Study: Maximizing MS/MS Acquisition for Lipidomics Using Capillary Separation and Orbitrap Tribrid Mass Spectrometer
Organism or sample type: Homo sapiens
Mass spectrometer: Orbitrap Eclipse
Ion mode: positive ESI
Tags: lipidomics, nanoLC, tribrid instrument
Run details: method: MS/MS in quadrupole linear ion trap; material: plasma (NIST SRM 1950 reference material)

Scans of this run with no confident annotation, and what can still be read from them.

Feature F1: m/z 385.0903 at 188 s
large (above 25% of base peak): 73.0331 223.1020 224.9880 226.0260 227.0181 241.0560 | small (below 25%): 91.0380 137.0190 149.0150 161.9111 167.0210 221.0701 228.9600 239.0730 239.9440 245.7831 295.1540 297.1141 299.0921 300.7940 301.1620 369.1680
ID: Reads as siloxane background ion. This scan alone may not settle the call. (p = 0.93)

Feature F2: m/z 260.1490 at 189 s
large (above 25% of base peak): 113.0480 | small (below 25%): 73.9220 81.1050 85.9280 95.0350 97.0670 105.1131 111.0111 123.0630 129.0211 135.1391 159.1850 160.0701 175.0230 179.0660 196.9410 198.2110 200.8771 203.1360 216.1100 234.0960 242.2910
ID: Tentative composition C12H22NO5+. This scan alone may not settle the call.

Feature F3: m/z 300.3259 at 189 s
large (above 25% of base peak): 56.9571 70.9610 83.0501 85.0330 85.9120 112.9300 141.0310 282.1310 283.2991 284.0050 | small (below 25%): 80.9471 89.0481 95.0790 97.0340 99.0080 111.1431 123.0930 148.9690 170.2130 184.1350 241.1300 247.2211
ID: Tentative composition C19H42NO+. Much of the strong signal is not assigned to this ion.

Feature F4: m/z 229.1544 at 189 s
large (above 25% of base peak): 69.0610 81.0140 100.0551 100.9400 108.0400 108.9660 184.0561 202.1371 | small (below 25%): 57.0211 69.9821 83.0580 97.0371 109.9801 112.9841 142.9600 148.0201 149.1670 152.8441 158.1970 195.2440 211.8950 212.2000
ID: Tentative composition C11H21N2O3+. This scan alone may not settle the call. Much of the strong signal is not assigned to this ion.

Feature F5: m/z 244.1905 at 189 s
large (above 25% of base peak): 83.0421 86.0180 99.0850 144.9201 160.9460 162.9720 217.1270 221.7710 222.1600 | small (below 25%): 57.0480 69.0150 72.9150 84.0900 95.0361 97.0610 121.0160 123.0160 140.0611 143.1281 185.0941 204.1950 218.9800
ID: Tentative composition C13H26NO3+. Much of the strong signal is not assigned to this ion.

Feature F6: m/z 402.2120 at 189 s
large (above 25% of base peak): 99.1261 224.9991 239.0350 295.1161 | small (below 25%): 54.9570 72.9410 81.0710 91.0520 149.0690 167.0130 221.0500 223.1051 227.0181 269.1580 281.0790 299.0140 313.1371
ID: Reads as siloxane background ion. This scan alone may not settle the call. (p = 0.93)

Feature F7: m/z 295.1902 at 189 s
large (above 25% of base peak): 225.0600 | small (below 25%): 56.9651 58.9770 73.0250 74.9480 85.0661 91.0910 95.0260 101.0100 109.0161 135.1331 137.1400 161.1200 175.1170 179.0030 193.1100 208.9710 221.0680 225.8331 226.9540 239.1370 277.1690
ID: Reads as siloxane background ion. This scan alone may not settle the call. (p = 0.93)

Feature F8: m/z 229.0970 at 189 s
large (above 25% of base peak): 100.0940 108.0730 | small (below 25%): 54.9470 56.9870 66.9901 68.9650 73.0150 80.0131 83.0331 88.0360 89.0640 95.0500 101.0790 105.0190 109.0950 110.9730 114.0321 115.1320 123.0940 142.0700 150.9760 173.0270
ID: Tentative composition C13H13N2O2+. This scan alone may not settle the call. Much of the strong signal is not assigned to this ion.

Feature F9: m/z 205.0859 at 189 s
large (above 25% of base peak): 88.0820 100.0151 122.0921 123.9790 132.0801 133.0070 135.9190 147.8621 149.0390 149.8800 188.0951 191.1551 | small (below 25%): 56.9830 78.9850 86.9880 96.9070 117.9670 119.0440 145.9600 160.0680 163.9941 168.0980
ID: Tentative composition C12H13O3+. Much of the strong signal is not assigned to this ion.

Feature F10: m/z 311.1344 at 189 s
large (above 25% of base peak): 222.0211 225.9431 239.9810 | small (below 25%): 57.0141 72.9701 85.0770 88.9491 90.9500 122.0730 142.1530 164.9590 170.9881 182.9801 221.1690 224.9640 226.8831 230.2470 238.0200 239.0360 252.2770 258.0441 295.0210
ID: Reads as siloxane background ion. This scan alone may not settle the call. (p = 0.93)

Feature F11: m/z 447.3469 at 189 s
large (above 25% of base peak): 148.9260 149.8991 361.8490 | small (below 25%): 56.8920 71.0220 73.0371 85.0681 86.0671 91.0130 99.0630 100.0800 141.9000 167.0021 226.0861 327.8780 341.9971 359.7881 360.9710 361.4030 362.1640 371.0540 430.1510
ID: Tentative composition C28H47O4+. Much of the strong signal is not assigned to this ion.

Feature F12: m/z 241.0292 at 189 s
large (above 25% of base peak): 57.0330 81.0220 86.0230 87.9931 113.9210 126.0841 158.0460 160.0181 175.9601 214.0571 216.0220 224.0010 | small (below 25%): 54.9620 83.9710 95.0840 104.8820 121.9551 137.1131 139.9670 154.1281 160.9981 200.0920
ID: Tentative composition C12H10NaO2S+. Another ion of the same compound would help confirm this. Much of the strong signal is not assigned to this ion.

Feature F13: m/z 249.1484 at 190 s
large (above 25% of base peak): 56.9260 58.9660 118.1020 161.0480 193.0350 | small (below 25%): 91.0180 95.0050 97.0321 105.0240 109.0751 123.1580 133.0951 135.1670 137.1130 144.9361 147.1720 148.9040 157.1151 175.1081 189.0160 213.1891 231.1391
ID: Tentative composition C15H21O3+. Much of the strong signal is not assigned to this ion.

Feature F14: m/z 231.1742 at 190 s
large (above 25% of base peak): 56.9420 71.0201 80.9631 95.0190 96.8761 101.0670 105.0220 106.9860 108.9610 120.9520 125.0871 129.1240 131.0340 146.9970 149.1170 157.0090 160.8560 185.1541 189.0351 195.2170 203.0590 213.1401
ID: Not annotated.

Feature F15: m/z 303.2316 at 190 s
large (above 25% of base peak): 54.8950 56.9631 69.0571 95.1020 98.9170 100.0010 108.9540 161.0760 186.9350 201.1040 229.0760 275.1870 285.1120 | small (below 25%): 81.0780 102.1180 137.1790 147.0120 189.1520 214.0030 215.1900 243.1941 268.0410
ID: Tentative composition C20H31O2+. Much of the strong signal is not assigned to this ion.
